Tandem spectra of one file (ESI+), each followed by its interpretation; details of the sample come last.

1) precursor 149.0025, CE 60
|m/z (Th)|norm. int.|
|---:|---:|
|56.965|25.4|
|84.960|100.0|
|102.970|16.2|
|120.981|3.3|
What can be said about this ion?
Likely inorganic or metal-containing ion. (p = 0.80) The spectrum may be mixed. Retention 7.5 min.

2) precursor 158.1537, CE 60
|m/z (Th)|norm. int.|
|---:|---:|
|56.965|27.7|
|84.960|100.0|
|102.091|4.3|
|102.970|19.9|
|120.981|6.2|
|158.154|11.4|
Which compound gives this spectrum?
Tentative composition C9H20NO+. This spectrum alone may not be enough to confirm it. Some main peaks are unassigned, so the spectrum may be mixed. The spectrum may be mixed. Retention 9.0 min.

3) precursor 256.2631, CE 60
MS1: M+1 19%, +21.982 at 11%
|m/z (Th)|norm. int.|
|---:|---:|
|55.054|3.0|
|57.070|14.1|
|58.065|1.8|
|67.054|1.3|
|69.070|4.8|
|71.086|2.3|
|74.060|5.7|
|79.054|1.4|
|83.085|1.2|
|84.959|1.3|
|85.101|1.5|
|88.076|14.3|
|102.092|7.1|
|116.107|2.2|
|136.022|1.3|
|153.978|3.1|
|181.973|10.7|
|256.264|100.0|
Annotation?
Tentatively Palmitamide, CCCCCCCCCCCCCCCC(N)=O or a related isomer (C16H33NO, [M+H]+). Likely class: Fatty Acyls. (p = 0.52). Retention 7.9 min.
Peak assignments: 256.264 C16H34NO+ precursor; 116.107 C6H14NO+; 102.092 C5H12NO+; 88.076 C4H10NO+; 85.101 C6H13+; 83.085 C6H11+; 79.054 C6H7+; 74.060 C3H8NO+; 71.086 C5H11+; 69.070 C5H9+; 67.054 C5H7+; 58.065 C3H8N+; 57.070 C4H9+; 55.054 C4H7+
Possible structures for C16H33NO [M+H]+ (probability): Palmitamide, CCCCCCCCCCCCCCCC(N)=O 52%; other 48%

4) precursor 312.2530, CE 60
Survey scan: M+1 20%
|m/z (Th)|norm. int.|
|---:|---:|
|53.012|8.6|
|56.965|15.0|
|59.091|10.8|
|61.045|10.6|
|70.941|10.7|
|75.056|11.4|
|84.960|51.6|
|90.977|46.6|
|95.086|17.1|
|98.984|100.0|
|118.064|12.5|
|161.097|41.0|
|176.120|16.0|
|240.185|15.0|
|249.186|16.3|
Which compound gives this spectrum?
Tentative composition C18H34NO3+. Another ion of the same compound would help confirm this. Some main peaks are unassigned, so the spectrum may be mixed. Retention 9.4 min.

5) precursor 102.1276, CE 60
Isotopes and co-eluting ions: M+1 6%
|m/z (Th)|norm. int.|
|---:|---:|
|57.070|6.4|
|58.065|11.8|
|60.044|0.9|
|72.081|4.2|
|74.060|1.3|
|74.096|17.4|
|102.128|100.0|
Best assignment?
[M+H]+ of C6H15N, probably Triethylamine, CCN(CC)CC. Likely class: Organonitrogen compounds. (p = 0.77). Retention 9.8 min.
Peak assignments: 102.128 C6H16N+ precursor; 74.096 C4H12N+ (C2H4 lost); 72.081 C4H10N+ (C2H6 lost); 58.065 C3H8N+ (C3H8 lost); 57.070 C4H9+ (C2H7N lost)
Possible structures for C6H15N [M+H]+ (probability): Triethylamine, CCN(CC)CC 77%; other 23%

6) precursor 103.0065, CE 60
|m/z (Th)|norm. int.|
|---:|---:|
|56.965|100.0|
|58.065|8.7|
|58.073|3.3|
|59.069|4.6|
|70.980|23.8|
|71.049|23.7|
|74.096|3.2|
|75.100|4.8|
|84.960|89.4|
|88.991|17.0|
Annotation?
Likely inorganic or metal-containing ion. (p = 0.80) The spectrum may be mixed. Retention 7.9 min.

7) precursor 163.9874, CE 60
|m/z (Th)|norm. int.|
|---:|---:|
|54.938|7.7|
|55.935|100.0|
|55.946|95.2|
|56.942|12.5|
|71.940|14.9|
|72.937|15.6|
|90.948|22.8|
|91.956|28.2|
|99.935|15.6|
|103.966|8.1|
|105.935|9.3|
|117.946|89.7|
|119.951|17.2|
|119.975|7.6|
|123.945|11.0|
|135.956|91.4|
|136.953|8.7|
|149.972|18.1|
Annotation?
Likely inorganic or metal-containing ion. (p = 0.80) The spectrum may be mixed. Retention 8.2 min.

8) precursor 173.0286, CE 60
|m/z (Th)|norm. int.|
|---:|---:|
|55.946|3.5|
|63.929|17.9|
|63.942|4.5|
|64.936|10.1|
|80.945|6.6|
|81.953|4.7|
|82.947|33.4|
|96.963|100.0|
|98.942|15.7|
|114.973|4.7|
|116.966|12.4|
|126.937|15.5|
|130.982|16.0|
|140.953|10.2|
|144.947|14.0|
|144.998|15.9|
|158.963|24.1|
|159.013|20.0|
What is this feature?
Likely inorganic or metal-containing ion. (p = 0.80) The spectrum may be mixed. Retention 9.7 min.

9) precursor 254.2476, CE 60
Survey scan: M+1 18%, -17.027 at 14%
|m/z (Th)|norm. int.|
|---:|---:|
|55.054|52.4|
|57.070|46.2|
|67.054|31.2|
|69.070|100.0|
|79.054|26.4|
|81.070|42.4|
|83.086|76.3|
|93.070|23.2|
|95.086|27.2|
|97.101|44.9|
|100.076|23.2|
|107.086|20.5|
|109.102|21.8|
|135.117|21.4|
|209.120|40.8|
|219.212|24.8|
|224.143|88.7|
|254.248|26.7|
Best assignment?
Tentatively the lipid FA 16:1 amide (C16H31NO, [M+H]+). (p = 0.65). Retention 7.9 min.
Peak assignments: 254.248 C16H32NO+ precursor; 219.212 C16H27+ (H2O + NH3 lost); 135.117 C10H15+; 109.102 C8H13+; 107.086 C8H11+; 100.076 C5H10NO+; 97.101 C7H13+; 95.086 C7H11+; 93.070 C7H9+; 83.086 C6H11+; 81.070 C6H9+; 79.054 C6H7+; 69.070 C5H9+; 67.054 C5H7+; 57.070 C4H9+; 55.054 C4H7+

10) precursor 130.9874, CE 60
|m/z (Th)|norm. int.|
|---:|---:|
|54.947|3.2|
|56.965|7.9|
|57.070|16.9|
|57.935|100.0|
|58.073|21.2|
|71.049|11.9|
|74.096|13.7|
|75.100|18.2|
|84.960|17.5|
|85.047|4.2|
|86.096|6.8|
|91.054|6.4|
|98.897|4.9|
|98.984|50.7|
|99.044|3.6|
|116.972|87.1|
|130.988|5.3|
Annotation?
Likely inorganic or metal-containing ion. (p = 0.80) The spectrum may be mixed. Retention 8.5 min.

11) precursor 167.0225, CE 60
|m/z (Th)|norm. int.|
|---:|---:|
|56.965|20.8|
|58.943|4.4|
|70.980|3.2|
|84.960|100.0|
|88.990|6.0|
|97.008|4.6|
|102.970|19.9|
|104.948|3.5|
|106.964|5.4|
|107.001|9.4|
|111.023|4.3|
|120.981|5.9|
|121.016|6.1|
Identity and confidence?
Likely inorganic or metal-containing ion. (p = 0.80) The spectrum may be mixed. Retention 7.8 min.

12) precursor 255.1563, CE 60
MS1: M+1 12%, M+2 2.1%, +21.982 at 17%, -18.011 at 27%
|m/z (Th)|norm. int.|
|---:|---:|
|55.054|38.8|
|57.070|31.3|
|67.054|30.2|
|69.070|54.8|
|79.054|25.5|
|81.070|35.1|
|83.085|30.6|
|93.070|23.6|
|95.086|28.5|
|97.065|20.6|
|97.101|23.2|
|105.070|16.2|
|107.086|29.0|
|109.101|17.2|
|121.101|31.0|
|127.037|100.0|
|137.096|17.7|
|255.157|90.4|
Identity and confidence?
Tentative composition C12H24NaO4+. (p = 0.69). Retention 7.5 min.
Peak assignments: 255.157 C12H24NaO4+ precursor; 137.096 C9H13O+; 127.037 C4H8NaO3+; 121.101 C9H13+; 109.101 C8H13+; 107.086 C8H11+; 105.070 C8H9+; 97.101 C7H13+; 97.065 C6H9O+; 95.086 C7H11+; 93.070 C7H9+; 83.085 C6H11+; 81.070 C6H9+; 79.054 C6H7+; 69.070 C5H9+; 67.054 C5H7+; 57.070 C4H9+; 55.054 C4H7+

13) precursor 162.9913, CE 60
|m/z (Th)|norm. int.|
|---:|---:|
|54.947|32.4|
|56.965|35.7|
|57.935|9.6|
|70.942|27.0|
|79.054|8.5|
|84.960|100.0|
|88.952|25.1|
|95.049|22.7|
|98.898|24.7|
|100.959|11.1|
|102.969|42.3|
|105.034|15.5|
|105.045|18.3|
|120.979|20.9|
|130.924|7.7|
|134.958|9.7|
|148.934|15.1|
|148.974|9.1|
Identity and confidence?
Likely inorganic or metal-containing ion. (p = 0.80) The spectrum may be mixed. Retention 9.1 min.

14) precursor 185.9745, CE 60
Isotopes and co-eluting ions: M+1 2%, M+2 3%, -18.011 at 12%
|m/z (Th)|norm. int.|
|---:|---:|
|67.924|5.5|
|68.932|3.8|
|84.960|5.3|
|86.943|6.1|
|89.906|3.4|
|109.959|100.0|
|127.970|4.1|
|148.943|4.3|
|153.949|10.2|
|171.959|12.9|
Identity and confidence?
Likely inorganic or metal-containing ion. (p = 0.80). Retention 9.2 min.

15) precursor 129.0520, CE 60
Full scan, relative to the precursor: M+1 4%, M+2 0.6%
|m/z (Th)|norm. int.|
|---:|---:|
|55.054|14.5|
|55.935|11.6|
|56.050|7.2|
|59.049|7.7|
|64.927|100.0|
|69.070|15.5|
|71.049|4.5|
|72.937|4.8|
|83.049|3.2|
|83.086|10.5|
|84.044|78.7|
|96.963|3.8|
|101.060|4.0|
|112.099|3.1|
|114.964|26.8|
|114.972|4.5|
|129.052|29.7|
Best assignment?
Tentative composition C4H10NaO3+. Some main peaks are unassigned, so the spectrum may be mixed. Retention 7.9 min.

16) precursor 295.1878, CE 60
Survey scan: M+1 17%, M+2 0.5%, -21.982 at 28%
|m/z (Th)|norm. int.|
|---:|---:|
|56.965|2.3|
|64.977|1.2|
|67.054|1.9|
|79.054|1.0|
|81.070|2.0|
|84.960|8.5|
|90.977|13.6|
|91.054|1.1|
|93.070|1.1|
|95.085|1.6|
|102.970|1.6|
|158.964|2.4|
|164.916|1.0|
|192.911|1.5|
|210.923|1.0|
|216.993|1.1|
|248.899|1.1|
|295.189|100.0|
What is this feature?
Composition C15H28NaO4+; not identified further. Another ion of the same compound would help confirm this. Retention 9.7 min.

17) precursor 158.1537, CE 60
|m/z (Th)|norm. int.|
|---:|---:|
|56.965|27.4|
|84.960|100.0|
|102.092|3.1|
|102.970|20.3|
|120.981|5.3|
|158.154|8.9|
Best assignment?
Tentative composition C9H20NO+. This spectrum alone may not be enough to confirm it. Some main peaks are unassigned, so the spectrum may be mixed. The spectrum may be mixed. Retention 8.5 min.

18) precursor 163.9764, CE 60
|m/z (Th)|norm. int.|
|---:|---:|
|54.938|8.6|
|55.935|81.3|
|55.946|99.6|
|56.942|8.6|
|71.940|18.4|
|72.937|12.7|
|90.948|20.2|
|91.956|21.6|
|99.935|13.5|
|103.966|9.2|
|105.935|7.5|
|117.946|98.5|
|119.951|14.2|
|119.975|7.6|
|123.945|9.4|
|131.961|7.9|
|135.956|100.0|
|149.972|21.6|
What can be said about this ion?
Likely inorganic or metal-containing ion. (p = 0.80) The spectrum may be mixed. Retention 8.7 min.

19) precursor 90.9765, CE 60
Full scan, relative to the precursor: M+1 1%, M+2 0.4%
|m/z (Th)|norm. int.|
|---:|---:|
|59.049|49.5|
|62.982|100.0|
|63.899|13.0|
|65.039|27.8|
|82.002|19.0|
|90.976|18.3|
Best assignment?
Losses from the precursor: CO to 62.982. Retention 9.7 min.

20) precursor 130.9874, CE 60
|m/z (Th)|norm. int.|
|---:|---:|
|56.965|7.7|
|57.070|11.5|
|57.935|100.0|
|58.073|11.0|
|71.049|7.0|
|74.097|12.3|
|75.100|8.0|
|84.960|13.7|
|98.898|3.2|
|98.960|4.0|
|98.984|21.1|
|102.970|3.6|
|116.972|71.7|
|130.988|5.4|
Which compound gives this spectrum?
Likely inorganic or metal-containing ion. (p = 0.80) The spectrum may be mixed. Retention 9.7 min.

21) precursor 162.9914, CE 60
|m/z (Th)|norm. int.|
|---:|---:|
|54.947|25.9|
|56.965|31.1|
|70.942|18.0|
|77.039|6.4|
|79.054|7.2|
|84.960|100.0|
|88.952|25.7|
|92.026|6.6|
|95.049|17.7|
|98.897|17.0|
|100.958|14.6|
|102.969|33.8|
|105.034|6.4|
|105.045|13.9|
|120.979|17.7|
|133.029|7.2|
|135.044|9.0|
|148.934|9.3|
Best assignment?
Likely inorganic or metal-containing ion. (p = 0.80) The spectrum may be mixed. Retention 8.4 min.

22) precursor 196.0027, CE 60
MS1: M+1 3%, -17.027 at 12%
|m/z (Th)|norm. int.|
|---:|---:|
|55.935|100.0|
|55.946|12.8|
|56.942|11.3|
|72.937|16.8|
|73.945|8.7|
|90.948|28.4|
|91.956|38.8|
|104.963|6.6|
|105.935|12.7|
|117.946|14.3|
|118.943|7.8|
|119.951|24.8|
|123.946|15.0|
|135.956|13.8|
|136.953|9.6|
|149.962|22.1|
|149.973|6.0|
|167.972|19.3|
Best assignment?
Likely inorganic or metal-containing ion. (p = 0.80). Retention 8.2 min.

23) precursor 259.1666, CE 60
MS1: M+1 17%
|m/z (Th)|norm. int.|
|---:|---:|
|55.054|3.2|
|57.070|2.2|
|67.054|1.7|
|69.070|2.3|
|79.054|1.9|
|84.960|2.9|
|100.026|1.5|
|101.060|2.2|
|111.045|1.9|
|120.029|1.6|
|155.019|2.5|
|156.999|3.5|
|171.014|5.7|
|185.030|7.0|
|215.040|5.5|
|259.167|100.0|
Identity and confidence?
No annotation. Retention 9.0 min.

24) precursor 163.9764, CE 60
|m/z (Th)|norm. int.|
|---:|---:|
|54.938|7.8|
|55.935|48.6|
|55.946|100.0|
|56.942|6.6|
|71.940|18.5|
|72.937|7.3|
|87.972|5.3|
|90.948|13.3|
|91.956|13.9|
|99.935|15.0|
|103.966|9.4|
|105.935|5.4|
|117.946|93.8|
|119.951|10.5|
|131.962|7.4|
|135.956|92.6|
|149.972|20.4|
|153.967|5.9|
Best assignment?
Likely inorganic or metal-containing ion. (p = 0.80) The spectrum may be mixed. Retention 9.1 min.

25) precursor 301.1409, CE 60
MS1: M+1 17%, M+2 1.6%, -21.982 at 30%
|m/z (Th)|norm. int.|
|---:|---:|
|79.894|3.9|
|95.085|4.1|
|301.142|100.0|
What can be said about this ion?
Tentative composition C16H22NaO4+. A better scan would help confirm this. (p = 0.85). Retention 9.6 min.
Peak assignments: 301.142 C16H22NaO4+ precursor; 95.085 C7H11+

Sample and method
Instrument: Thermo Q Exactive Orbitrap
Study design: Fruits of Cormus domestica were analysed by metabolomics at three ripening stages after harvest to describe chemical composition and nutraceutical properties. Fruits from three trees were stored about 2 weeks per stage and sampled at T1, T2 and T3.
Run type: standard
Material: cytokinin standard mix
Method: positive mode, data-dependent top5 MS2
Sample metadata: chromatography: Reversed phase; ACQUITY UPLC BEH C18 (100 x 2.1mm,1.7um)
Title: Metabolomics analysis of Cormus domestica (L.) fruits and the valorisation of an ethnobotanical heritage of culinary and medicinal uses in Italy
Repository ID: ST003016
